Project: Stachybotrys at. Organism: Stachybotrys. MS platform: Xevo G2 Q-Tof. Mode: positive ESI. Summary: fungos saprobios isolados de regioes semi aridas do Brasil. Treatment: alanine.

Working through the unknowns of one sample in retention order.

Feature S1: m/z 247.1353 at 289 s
TOP [60-100%] at m/z 179.0699 [C10H11O3+ (C5H8 lost)].
HIGH [25-60%] at m/z 115.0542 [C9H7+]	161.0592 [C10H9O2+ (C5H10O lost)].
MID [5-25%] at m/z 103.0542 [C8H7+]	105.0446	105.0700 [C8H9+]	116.0578	123.0437 [C7H7O2+]	133.0642 [C9H9O+]	143.0490 [C10H7O+]	162.0634	180.0728.
LOW [0-5%] at m/z 69.0700 [C5H9+]	151.0757 [C9H11O2+ (C6H8O lost)].
Result: C15H19O3+; most likely C15H18O3 as [M+H]+. No structure assigned. (p = 0.84)

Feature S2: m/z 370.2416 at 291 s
TOP [60-100%] at m/z 178.0497 [C9H8NO3+].
MID [5-25%] at m/z 122.0242 [C6H4NO2+]	147.0434 [C9H7O2+]	150.0553 [C8H8NO2+]	161.0595 [C10H9O2+]	179.0538	190.0496 [C10H8NO3+]	204.0652 [C11H10NO3+]	232.0968 [C13H14NO3+]	234.1119 [C13H16NO3+]	302.1746 [C18H24NO3+ (C5H8 lost)].
LOW [0-5%] at m/z 96.0436 [C5H6NO+]	189.0916 [C12H13O2+]	370.2393 [C23H32NO3+ (precursor)].
Result: Tentatively Chartarutine B, CC(C)=CCCC(C)=CCCC(C)=CCc1c(O)cc2c(c1O)CNC2=O or a related isomer (C23H31NO3, [M+H]+). Class: Prenol lipids. (p = 0.51).
Ranked candidates for C23H31NO3 [M+H]+: Chartarutine B, CC(C)=CCCC(C)=CCCC(C)=CCc1c(O)cc2c(c1O)CNC2=O: 0.23 | other: 0.77

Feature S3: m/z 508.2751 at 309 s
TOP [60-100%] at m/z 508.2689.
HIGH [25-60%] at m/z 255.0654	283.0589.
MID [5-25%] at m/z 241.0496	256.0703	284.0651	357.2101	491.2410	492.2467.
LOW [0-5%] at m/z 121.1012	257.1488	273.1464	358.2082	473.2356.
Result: Mass differences fit NH3 to 491.2410. Low-mass fragments fit 121.1012 C9H13+.

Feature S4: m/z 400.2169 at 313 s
TOP [60-100%] at m/z 385.2007.
HIGH [25-60%] at m/z 177.0182 [C9H5O4+]	178.0500 [C9H8NO3+]	382.1982 [C23H28NO4+ (H2O lost)].
MID [5-25%] at m/z 107.0860 [C8H11+]	119.0847 [C9H11+]	135.1169 [C10H15+]	179.0334 [C9H7O4+]	189.1634 [C14H21+]	207.1731 [C14H23O+]	216.0657 [C12H10NO3+]	383.1875	384.2151	386.2019.
Result: C23H30NO5+; most likely C23H29NO5 as [M+H]+. No structure assigned. Class: Isoindoles and derivatives. (p = 0.76)

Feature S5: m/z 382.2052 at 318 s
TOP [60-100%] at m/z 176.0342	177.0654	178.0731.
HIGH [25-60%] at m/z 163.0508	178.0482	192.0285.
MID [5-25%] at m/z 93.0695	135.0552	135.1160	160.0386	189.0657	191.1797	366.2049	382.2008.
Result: Ion formula probably C23H28NO4+. This ion alone may not settle the call.

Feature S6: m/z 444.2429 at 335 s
TOP [60-100%] at m/z 444.2375 [C25H34NO6+ (precursor)].
HIGH [25-60%] at m/z 398.2319 [C24H32NO4+ (CH2O2 lost)].
MID [5-25%] at m/z 190.0499 [C10H8NO3+]	191.0570 [C10H9NO3+•]	192.0644 [C10H10NO3+]	399.2359.
LOW [0-5%] at m/z 135.1165 [C10H15+]	189.1632 [C14H21+]	207.1744 [C14H23O+].
Result: Tentatively Stachybotrin H, CC1CCC2C(C)(C)C(O)CCC2(C)C12Cc1c(O)cc3c(c1O2)CN(CC(=O)O)C3=O or a related isomer (C25H33NO6, [M+H]+). Class: Isoindoles and derivatives. (p = 0.52).
Ranked candidates for C25H33NO6 [M+H]+: Stachybotrin H, CC1CCC2C(C)(C)C(O)CCC2(C)C12Cc1c(O)cc3c(c1O2)CN(CC(=O)O)C3=O: 0.37 | CC1CCC2C(C)(C)C(O)CCC23Oc2c(c(O)cc4c2CN(CC(=O)O)C4=O)CC13C: 0.11 | other: 0.52

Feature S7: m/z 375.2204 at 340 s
TOP [60-100%] at m/z 123.0442 [C7H7O2+]	151.0388 [C8H7O3+]	187.1472 [C14H19+]	189.1633 [C14H21+]	339.1949 [C22H27O3+ (2 H2O lost)]	357.2052 [C22H29O4+ (H2O lost)].
HIGH [25-60%] at m/z 119.0856 [C9H11+]	121.1000 [C9H13+]	133.1009 [C10H13+]	135.1165 [C10H15+]	169.0495 [C8H9O4+]	175.1478 [C13H19+]	190.1698	195.0654 [C10H11O4+].
Result: C22H31O5+; most likely C22H30O5 as [M+H]+. No structure assigned. (p = 0.87)

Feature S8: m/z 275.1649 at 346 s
TOP [60-100%] at m/z 275.1608 [C15H24NaO3+ (precursor)].
MID [5-25%] at m/z 79.0535 [C6H7+]	93.0696 [C7H9+]	95.0879	107.0862 [C8H11+]	109.1015 [C8H13+]	115.0545 [C9H7+]	117.0691 [C9H9+]	119.0485 [C8H7O+]	119.0858 [C9H11+]	131.0869	145.1026	215.1470	217.1582 [C15H21O+ (H3NaO2 lost)].
Result: C15H24NaO3+; most likely C15H24O3 as [M+Na]+. No structure assigned. This ion alone may not settle the call. (p = 0.71)

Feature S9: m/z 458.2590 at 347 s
TOP [60-100%] at m/z 412.2479 [C25H34NO4+ (CH2O2 lost)]	458.2534 [C26H36NO6+ (precursor)].
MID [5-25%] at m/z 189.1636 [C14H21+]	204.0656 [C11H10NO3+]	205.0724 [C11H11NO3+•]	206.0804 [C11H12NO3+]	413.2517	416.2422 [C24H34NO5+ (C2H2O lost)].
LOW [0-5%] at m/z 135.1164 [C10H15+].
Result: Tentatively CC(C(=O)O)N1Cc2c(cc(O)c3c2OC2(C3)C(C)CCC3C(C)(C)C(O)CCC32C)C1=O or a related isomer (C26H35NO6, [M+H]+). Class: Carboxylic acids and derivatives. (p = 0.52).
Ranked candidates for C26H35NO6 [M+H]+: CC(C(=O)O)N1Cc2c(cc(O)c3c2OC2(C3)C(C)CCC3C(C)(C)C(O)CCC32C)C1=O: 0.40 | other: 0.60

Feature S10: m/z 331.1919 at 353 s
TOP [60-100%] at m/z 331.1873 [C18H28NaO4+ (precursor)].
MID [5-25%] at m/z 269.1880 [C17H26NaO+ (CH2O3 lost)].
LOW [0-5%] at m/z 91.0542 [C7H7+]	105.0693 [C8H9+]	107.0847 [C8H11+]	145.1028	253.1755	270.1929	273.1459 [C15H22NaO3+ (C3H6O lost)]	275.1596 [C15H24NaO3+ (C3H4O lost)]	309.1422	313.1751 [C18H26NaO3+ (H2O lost)]	329.1695	329.2194.
Result: Ion formula probably C18H28NaO4+. A better scan would help confirm this. (p = 0.83).
Ranked candidates for C18H28O4 [M+Na]+: 5-O-Methylembelin, CCCCCCCCCCCC1=C(O)C(=O)C=C(OC)C1=O: 0.17 | 3-dodecyl-2,5-dihydroxycyclohexa-2,5-diene-1,4-dione, CCCCCCCCCCCCC1=C(O)C(=O)C=C(O)C1=O: 0.04 | CC1C=CC2=CCCCC2C1CCC(O)CC(O)CC(=O)O: 0.03 | other: 0.76

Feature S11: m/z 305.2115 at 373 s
TOP [60-100%] at m/z 305.2096 [C19H29O3+ (precursor)].
HIGH [25-60%] at m/z 91.0547 [C7H7+]	129.0705 [C10H9+]	131.0854 [C10H11+].
MID [5-25%] at m/z 79.0539 [C6H7+]	105.0442	105.0692 [C8H9+]	117.0692 [C9H9+]	119.0854 [C9H11+]	128.0625 [C10H8+•]	141.0692 [C11H9+]	159.1177	169.1005	171.1163 [C13H15+].
Result: Ion formula probably C19H29O3+. A better scan would help confirm this. (p = 0.72).
Ranked candidates for C19H28O3 [M+H]+: CC12C=CC(O)CC1=CC(O)C1C2CCC2(C)C(O)CCC12: 0.09 | CC12CCC(O)C=C1C(=O)CC1C2CCC2(C)C(O)CCC12: 0.07 | 7a hydroxy dhea, CC12CCC3C(C(O)C=C4CC(O)CCC43C)C1CCC2=O: 0.06 | other: 0.78

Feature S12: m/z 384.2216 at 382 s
TOP [60-100%] at m/z 384.2172 [C23H30NO4+ (precursor)].
HIGH [25-60%] at m/z 178.0499 [C9H8NO3+].
MID [5-25%] at m/z 150.0551 [C8H8NO2+]	151.0620 [C8H9NO2+•]	179.0574 [C9H9NO3+•].
LOW [0-5%] at m/z 96.0442 [C5H6NO+]	122.0236 [C6H4NO2+]	123.0676 [C7H9NO+•]	180.0614.
Result: Tentatively Chartarlactam E, CC1CCC2C(C)(C)C(=O)CCC2(C)C12Cc1c(O)cc3c(c1O2)CNC3=O or a related isomer (C23H29NO4, [M+H]+). (p = 0.51).
Ranked candidates for C23H29NO4 [M+H]+: Chartarlactam E, CC1CCC2C(C)(C)C(=O)CCC2(C)C12Cc1c(O)cc3c(c1O2)CNC3=O: 0.14 | CC1CCC2C(C)(C)C(=O)CCC23Oc2c(cc(O)c4c2CNC4=O)CC13C: 0.08 | CC1CCC2C(C)(C)C3OC3CC23Oc2c(c(O)cc4c2CNC4=O)CC13C: 0.06 | other: 0.72

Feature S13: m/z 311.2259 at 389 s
TOP [60-100%] at m/z 91.0544 [C7H7+]	105.0695 [C8H9+]	117.0697 [C9H9+]	131.0850 [C10H11+].
HIGH [25-60%] at m/z 79.0540 [C6H7+]	81.0691 [C6H9+]	109.1025	119.0849 [C9H11+]	121.1008 [C9H13+]	129.0681	133.1010 [C10H13+]	147.1167 [C11H15+]	159.1161 [C12H15+]	229.1950 [C17H25+ (C2H2N4 lost)].
Result: Ion formula probably C19H27N4+. (p = 0.63)

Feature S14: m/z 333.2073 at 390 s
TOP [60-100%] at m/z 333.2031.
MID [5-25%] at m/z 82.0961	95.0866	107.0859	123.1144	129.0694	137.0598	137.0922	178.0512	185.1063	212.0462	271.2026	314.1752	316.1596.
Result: Ion formula probably C20H29O4+. A better scan would help confirm this.

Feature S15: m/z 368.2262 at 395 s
TOP [60-100%] at m/z 178.0494 [C9H8NO3+].
HIGH [25-60%] at m/z 368.2210 [C23H30NO3+ (precursor)].
MID [5-25%] at m/z 93.0701 [C7H9+]	95.0848 [C7H11+]	107.0854 [C8H11+]	122.0229 [C6H4NO2+]	132.0439 [C8H6NO+]	135.1169 [C10H15+]	150.0552 [C8H8NO2+]	161.0595 [C10H9O2+]	176.0349 [C9H6NO3+]	190.0504 [C10H8NO3+]	204.0658 [C11H10NO3+]	300.1592 [C18H22NO3+ (C5H8 lost)].
Result: Ion formula probably C23H30NO3+. (p = 0.68)

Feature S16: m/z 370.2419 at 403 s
TOP [60-100%] at m/z 178.0497 [C9H8NO3+].
MID [5-25%] at m/z 122.0230 [C6H4NO2+]	147.0447 [C9H7O2+]	150.0552 [C8H8NO2+]	161.0592 [C10H9O2+]	179.0533	189.0903 [C12H13O2+]	190.0493 [C10H8NO3+]	204.0650 [C11H10NO3+]	232.0965 [C13H14NO3+]	234.1114 [C13H16NO3+]	370.2374 [C23H32NO3+ (precursor)].
LOW [0-5%] at m/z 218.0804 [C12H12NO3+]	246.1122 [C14H16NO3+].
Result: Tentatively Chartarutine B, CC(C)=CCCC(C)=CCCC(C)=CCc1c(O)cc2c(c1O)CNC2=O or a related isomer (C23H31NO3, [M+H]+). (p = 0.51).
Ranked candidates for C23H31NO3 [M+H]+: Chartarutine B, CC(C)=CCCC(C)=CCCC(C)=CCc1c(O)cc2c(c1O)CNC2=O: 0.24 | other: 0.76

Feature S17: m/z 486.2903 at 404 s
TOP [60-100%] at m/z 440.2788 [C27H38NO4+ (CH2O2 lost)]	486.2849 [C28H40NO6+ (precursor)].
MID [5-25%] at m/z 232.0964 [C13H14NO3+]	233.1039 [C13H15NO3+•]	441.2824.
Result: Tentatively CC(C)C(C(=O)O)N1Cc2c(cc(O)c3c2OC2(C3)C(C)CCC3C(C)(C)C(O)CCC32C)C1=O or a related isomer (C28H39NO6, [M+H]+). (p = 0.52).
Ranked candidates for C28H39NO6 [M+H]+: CC(C)C(C(=O)O)N1Cc2c(cc(O)c3c2OC2(C3)C(C)CCC3C(C)(C)C(O)CCC32C)C1=O: 0.36 | other: 0.64

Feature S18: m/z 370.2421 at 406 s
TOP [60-100%] at m/z 178.0497 [C9H8NO3+].
MID [5-25%] at m/z 122.0234 [C6H4NO2+]	147.0439 [C9H7O2+]	150.0547 [C8H8NO2+]	161.0591 [C10H9O2+]	179.0538	189.0906 [C12H13O2+]	190.0502 [C10H8NO3+]	204.0654 [C11H10NO3+]	218.0798 [C12H12NO3+]	232.0970 [C13H14NO3+]	234.1123 [C13H16NO3+].
LOW [0-5%] at m/z 132.0444 [C8H6NO+]	246.1121 [C14H16NO3+].
Result: Tentatively Chartarutine B, CC(C)=CCCC(C)=CCCC(C)=CCc1c(O)cc2c(c1O)CNC2=O or a related isomer (C23H31NO3, [M+H]+). Class: Prenol lipids. (p = 0.51).
Ranked candidates for C23H31NO3 [M+H]+: Chartarutine B, CC(C)=CCCC(C)=CCCC(C)=CCc1c(O)cc2c(c1O)CNC2=O: 0.23 | other: 0.77

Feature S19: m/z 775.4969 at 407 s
TOP [60-100%] at m/z 178.0498 [C9H8NO3+]	370.2374 [C23H32NO3+].
HIGH [25-60%] at m/z 371.2406	388.2479 [C23H34NO4+].
MID [5-25%] at m/z 179.0533	234.1126 [C13H16NO3+]	389.2498.
LOW [0-5%] at m/z 137.1324 [C10H17+]	246.1120 [C14H16NO3+].
Result: C46H67N2O8+; most likely C23H33NO4 as [2M+H]+. No structure assigned. This ion alone may not settle the call. (p = 0.76)

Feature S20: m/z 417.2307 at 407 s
TOP [60-100%] at m/z 177.0185 [C9H5O4+].
HIGH [25-60%] at m/z 209.0445 [C10H9O5+]	385.2000 [C23H29O5+ (CH4O lost)]	399.2153 [C24H31O5+ (H2O lost)].
MID [5-25%] at m/z 119.0845 [C9H11+]	121.1014 [C9H13+]	135.1166 [C10H15+]	178.0215	189.1635 [C14H21+]	191.1801 [C14H23+]	205.0491 [C11H9O4+]	367.1889 [C23H27O4+ (CH6O2 lost)]	400.2179	417.2276 [C24H33O6+ (precursor)].
Result: C24H33O6+; most likely C24H32O6 as [M+H]+. No structure assigned. (p = 0.80).
Ranked candidates for C24H32O6 [M+H]+: Stachartin G, COC1OC(=O)c2c1cc(O)c1c2OC2(C1)C(C)CCC1C(C)(C)C(O)CCC12C: 0.26 | other: 0.74

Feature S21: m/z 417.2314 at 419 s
TOP [60-100%] at m/z 177.0180 [C9H5O4+].
HIGH [25-60%] at m/z 209.0447 [C10H9O5+]	399.2159 [C24H31O5+ (H2O lost)].
MID [5-25%] at m/z 119.0847 [C9H11+]	121.0999 [C9H13+]	135.1167 [C10H15+]	189.1639 [C14H21+]	191.1794 [C14H23+]	205.0490 [C11H9O4+]	207.1737 [C14H23O+]	367.1896 [C23H27O4+ (CH6O2 lost)]	385.2007 [C23H29O5+ (CH4O lost)]	400.2180	417.2272 [C24H33O6+ (precursor)].
Result: C24H33O6+; most likely C24H32O6 as [M+H]+. No structure assigned. (p = 0.80).
Ranked candidates for C24H32O6 [M+H]+: Stachartin G, COC1OC(=O)c2c1cc(O)c1c2OC2(C1)C(C)CCC1C(C)(C)C(O)CCC12C: 0.26 | other: 0.74

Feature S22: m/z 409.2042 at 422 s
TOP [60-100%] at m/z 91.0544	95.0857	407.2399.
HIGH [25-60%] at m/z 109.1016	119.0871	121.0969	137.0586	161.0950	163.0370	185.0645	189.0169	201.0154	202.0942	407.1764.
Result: Ion formula probably C25H29O5+.

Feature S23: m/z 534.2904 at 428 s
TOP [60-100%] at m/z 488.2791 [C31H38NO4+ (CH2O2 lost)]	534.2847 [C32H40NO6+ (precursor)].
MID [5-25%] at m/z 280.0969 [C17H14NO3+]	281.1038 [C17H15NO3+•]	489.2816.
LOW [0-5%] at m/z 91.0537 [C7H7+]	490.2849.
Result: Tentatively CC1CCC2C(C)(C)C(O)CCC2(C)C12Cc1c(O)cc3c(c1O2)CN(C(Cc1ccccc1)C(=O)O)C3=O or a related isomer (C32H39NO6, [M+H]+). Class: Carboxylic acids and derivatives. (p = 0.52).
Ranked candidates for C32H39NO6 [M+H]+: CC1CCC2C(C)(C)C(O)CCC2(C)C12Cc1c(O)cc3c(c1O2)CN(C(Cc1ccccc1)C(=O)O)C3=O: 0.40 | CC1CCC2C(C)(C)C(O)CCC23Oc2c(c(OCc4ccccc4)cc4c2CN(CC(=O)O)C4=O)CC13C: 0.17 | other: 0.43

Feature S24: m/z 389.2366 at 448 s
TOP [60-100%] at m/z 119.0853 [C9H11+]	151.0387 [C8H7O3+]	163.0389 [C9H7O3+]	187.1473 [C14H19+]	189.1637 [C14H21+]	371.2215 [C23H31O4+ (H2O lost)].
HIGH [25-60%] at m/z 107.0857 [C8H11+]	121.1009 [C9H13+]	123.0441 [C7H7O2+]	133.1012 [C10H13+]	175.1476 [C13H19+]	190.1707 [C14H22+•]	339.1953 [C22H27O3+ (CH6O2 lost)]	353.2112 [C23H29O3+ (2 H2O lost)].
Result: C23H33O5+; most likely C23H32O5 as [M+H]+. No structure assigned. (p = 0.72).
Ranked candidates for C23H32O5 [M+H]+: Mer-NF5003E, CC1CCC2C(C)(C)C(O)CCC2(C)C12Cc1c(O)cc(CO)c(C=O)c1O2: 0.08 | CC1CCC2C(C)(C)C(O)CCC2(C)C12Cc1c(cc(CO)c(C=O)c1O)O2: 0.06 | other: 0.86

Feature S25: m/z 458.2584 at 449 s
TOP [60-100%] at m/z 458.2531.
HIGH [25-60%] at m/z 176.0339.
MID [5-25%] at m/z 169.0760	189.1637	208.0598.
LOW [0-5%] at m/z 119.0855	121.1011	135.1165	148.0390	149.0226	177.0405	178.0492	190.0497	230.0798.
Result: Low-mass fragments fit 135.1165 C10H15+, 121.1011 C9H13+, 119.0855 C9H11+.

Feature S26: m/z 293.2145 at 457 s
TOP [60-100%] at m/z 67.0542 [C5H7+]	79.0538 [C6H7+]	81.0698 [C6H9+]	91.0540 [C7H7+]	95.0856 [C7H11+]	105.0696 [C8H9+].
HIGH [25-60%] at m/z 93.0696 [C7H9+]	109.1009 [C8H13+]	117.0695 [C9H9+]	119.0855 [C9H11+]	131.0852 [C10H11+]	133.1012 [C10H13+]	145.1013 [C11H13+]	147.1160 [C11H15+].
Result: C18H29O3+; most likely C18H28O3 as [M+H]+. No structure assigned. (p = 0.80)

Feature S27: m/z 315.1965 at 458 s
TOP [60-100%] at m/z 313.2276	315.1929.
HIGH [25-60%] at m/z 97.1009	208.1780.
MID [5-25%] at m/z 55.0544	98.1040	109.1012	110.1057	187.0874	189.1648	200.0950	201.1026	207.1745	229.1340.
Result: Ion formula C18H28NaO3+; adduct and structure open. This ion alone may not settle the call.

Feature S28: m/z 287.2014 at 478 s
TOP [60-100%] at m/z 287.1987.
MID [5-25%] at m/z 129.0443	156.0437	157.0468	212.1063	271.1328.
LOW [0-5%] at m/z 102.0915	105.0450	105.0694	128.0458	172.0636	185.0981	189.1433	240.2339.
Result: Ion formula C17H28NaO2+; adduct and structure open. This ion alone may not settle the call.

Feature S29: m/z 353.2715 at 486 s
TOP [60-100%] at m/z 95.0850 [C7H11+]	261.2216 [C18H29O+ (C3H8O3 lost)].
HIGH [25-60%] at m/z 81.0700 [C6H9+]	91.0538 [C7H7+]	93.0688 [C7H9+]	109.1006 [C8H13+]	121.1003 [C9H13+]	131.0873	135.1175 [C10H15+]	149.1324 [C11H17+]	163.0384	165.0536 [C9H9O3+]	243.2088 [C18H27+]	262.2261.
Result: A weak lead: MG 18:3, C21H36O4, [M+H]+. (p = 0.55)
